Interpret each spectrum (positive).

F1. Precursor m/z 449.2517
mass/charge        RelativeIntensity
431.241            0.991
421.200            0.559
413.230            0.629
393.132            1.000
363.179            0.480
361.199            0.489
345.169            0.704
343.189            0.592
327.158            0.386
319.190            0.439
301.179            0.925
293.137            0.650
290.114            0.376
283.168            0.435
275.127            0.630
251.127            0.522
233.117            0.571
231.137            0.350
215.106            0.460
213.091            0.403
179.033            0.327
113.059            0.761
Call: Precursor loses H2O to 431.241, 2 H2O to 413.230. By mass alone: 113.059 C6H9O2+. No confident formula. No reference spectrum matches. RT = 262 s

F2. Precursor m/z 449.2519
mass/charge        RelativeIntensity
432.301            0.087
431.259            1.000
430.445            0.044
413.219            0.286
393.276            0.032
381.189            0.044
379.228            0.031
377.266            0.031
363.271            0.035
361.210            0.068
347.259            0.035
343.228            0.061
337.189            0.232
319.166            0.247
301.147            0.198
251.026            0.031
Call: Best ion formula, uncertain: C25H37O7+. A better scan would help confirm this. Some main peaks are unassigned, so the spectrum may be mixed. RT = 271 s

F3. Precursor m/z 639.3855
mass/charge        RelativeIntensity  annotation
621.359            0.110
611.380            0.854
594.411            0.046
526.314            0.035
492.359            1.000
491.415            0.033
445.289            0.032
393.281            0.038
379.226            0.129              C25H31O3+
308.153            0.033
Call: Best ion formula, uncertain: C34H51N6O6+. A better scan would help confirm this. Confidence 0.81. RT = 263 s

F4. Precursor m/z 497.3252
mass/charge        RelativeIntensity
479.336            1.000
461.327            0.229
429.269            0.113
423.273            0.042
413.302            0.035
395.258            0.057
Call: Ion formula C31H45O5+; adduct and structure open. A better scan would help confirm this. Some main peaks are unassigned, so the spectrum may be mixed. RT = 264 s

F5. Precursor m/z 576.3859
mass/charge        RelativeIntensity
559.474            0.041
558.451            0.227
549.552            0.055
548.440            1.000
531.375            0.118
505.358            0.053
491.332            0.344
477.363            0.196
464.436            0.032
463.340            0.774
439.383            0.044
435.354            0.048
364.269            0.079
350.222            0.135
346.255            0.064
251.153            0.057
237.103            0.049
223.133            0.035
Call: Best ion formula, uncertain: C29H50N7O5+. A better scan would help confirm this. RT = 263 s

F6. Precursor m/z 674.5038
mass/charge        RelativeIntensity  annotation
614.332            1.000
233.175            0.082              C12H25O4+
175.132            0.341              C9H19O3+
157.122            0.050              C9H17O2+
117.091            0.968              C6H13O2+
115.075            0.209              C6H11O2+
99.080             0.062              C6H11O+
Call: Ion formula C33H72NO12+; adduct and structure open. Class: Organooxygen compounds. Confidence 0.99. RT = 257 s

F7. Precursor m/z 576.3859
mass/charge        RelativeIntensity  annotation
576.385            0.980              C29H50N7O5+ (precursor)
548.391            0.512              C28H50N7O4+ loss of CO
531.365            0.157              C28H47N6O4+ loss of CH3NO
491.297            0.141              C24H39N6O5+ loss of C5H11N
477.318            0.317              C24H41N6O4+ loss of C5H9NO
463.302            1.000              C23H39N6O4+
435.307            0.444              C22H39N6O3+
392.228            0.091              C19H30N5O4+
378.213            0.200              C18H28N5O4+
364.234            0.253              C18H30N5O3+
350.218            0.709              C17H28N5O3+
346.223            0.237              C18H28N5O2+
340.259            0.151              C18H34N3O3+
319.212            0.113              C17H27N4O2+
251.150            0.458              C12H19N4O2+
237.134            0.393              C11H17N4O2+
227.175            0.315              C12H23N2O2+
223.155            0.372              C11H19N4O+
209.139            0.115              C10H17N4O+
199.180            0.129              C11H23N2O+
178.134            0.158              C10H16N3+
110.071            0.559              C5H8N3+
Call: C29H50N7O5+; most likely C29H49N7O5 as [M+H]+. No structure assigned. Class: Carboxylic acids and derivatives. Confidence 0.88. RT = 262 s

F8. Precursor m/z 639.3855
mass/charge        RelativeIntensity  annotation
492.317            0.038
393.249            0.091              C20H33N4O4+
379.233            0.765              C19H31N4O4+
351.239            0.043              C18H31N4O3+
308.196            1.000              C16H26N3O3+
298.212            0.042              C15H28N3O3+
280.201            0.031
280.165            0.157              C14H22N3O3+
195.112            0.399              C10H15N2O2+
185.128            0.080              C9H17N2O2+
181.097            0.048              C9H13N2O2+
167.117            0.256              C9H15N2O+
120.080            0.047              C8H10N+
Call: Best ion formula, uncertain: C34H51N6O6+. Class: Carboxylic acids and derivatives. Confidence 0.82. RT = 263 s

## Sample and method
Source given for the study: soil microbial community
Acquired on: LTQ Orbitrap Velos Pro
Time: 20 min after wet-up
Treatment: rewetting with water to 19% gravimetric water
Method: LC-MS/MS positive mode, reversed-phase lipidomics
Material: arid grassland soil
Study: Influence of drought and wet-up on the soil lipidome (PNNL Soils SFA)
